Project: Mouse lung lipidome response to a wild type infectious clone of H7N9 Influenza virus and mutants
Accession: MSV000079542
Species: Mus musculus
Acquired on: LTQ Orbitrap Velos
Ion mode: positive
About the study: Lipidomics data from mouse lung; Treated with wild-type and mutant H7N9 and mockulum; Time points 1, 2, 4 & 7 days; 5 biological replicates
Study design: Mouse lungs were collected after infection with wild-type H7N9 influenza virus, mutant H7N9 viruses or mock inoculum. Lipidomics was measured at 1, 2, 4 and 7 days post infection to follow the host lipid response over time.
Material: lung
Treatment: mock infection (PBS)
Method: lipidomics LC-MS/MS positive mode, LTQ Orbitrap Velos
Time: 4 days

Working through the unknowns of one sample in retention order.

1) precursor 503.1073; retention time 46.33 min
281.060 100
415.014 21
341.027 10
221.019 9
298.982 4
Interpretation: Likely siloxane background ion. This scan alone may not settle the call.

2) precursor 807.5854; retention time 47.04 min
183.989 100
525.267 26
185.050 26
789.712 24
194.958 19
744.289 13
577.607 13
185.966 10
231.050 10 (C9H11O7+)
622.589 9
Interpretation: Probably PC 34:2;O2, C42H80NO10P, as [M+NH4]+. This scan alone may not settle the call.

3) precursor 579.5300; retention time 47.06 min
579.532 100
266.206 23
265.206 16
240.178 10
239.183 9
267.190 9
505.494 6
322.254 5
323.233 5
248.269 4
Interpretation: Unknown.

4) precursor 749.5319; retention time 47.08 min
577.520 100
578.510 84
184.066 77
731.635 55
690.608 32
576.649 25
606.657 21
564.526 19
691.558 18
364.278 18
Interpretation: Best ion formula, uncertain: C40H78O10P+. This scan alone may not settle the call.

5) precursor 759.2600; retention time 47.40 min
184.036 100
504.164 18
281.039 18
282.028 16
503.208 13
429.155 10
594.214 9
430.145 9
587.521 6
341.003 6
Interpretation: Formula candidates: C28H49N4O16P2+ (76% of fragment height).

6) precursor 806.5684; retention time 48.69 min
184.003 100
418.275 13 (C28H36NO2+)
788.621 11
389.259 9
621.588 4
185.024 3
Interpretation: Probably PC 38:6, C46H80NO8P, as [M+H]+.

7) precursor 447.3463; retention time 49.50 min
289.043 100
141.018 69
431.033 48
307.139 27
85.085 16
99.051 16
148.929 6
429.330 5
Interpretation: Best ion formula, uncertain: C28H47O4+. Some main peaks are unassigned, so the spectrum may be mixed.

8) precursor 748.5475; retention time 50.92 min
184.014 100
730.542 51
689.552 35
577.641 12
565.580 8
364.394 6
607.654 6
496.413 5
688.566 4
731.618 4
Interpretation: Formula candidates: C40H79NO9P+ (79% of fragment height). Top candidate: [M+H]+ of C40H78NO9P. If C40H79NO9P+: fragments: 730.542 C40H77NO8P+, 689.552 C39H78O7P+, 496.413 C26H59NO5P+, 364.394 C25H50N+.

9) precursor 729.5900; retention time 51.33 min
184.039 100 (C11H6NO2+)
670.516 68 (C38H73NO6P+ (C3H9N lost))
711.607 16
669.580 11
546.516 8
Interpretation: Best ion formula, uncertain: C41H82N2O6P+.

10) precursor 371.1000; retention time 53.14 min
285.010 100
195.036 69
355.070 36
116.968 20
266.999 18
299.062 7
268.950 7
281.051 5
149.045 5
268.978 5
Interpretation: Likely siloxane background ion.

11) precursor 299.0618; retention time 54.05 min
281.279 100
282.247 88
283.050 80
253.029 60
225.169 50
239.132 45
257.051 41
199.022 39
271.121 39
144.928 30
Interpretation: Mass differences fit C2H2O to 257.051.

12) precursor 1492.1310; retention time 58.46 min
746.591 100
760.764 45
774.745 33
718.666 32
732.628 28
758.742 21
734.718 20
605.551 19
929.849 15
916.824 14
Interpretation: Best ion formula, uncertain: C82H161N2O16P2+. This ion alone may not settle the call. Some main peaks are unassigned, so the spectrum may be mixed.

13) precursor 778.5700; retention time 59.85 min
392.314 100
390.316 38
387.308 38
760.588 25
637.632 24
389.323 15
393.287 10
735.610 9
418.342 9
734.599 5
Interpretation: Best ion formula, uncertain: C45H81NO7P+. This scan alone may not settle the call.

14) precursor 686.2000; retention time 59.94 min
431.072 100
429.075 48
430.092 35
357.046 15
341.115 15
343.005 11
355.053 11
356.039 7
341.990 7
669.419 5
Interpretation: Likely siloxane background ion. This scan alone may not settle the call.

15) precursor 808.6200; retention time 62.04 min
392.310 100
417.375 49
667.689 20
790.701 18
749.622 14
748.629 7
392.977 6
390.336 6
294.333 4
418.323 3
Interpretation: The ion is C47H87NO7P+. This scan alone may not settle the call.
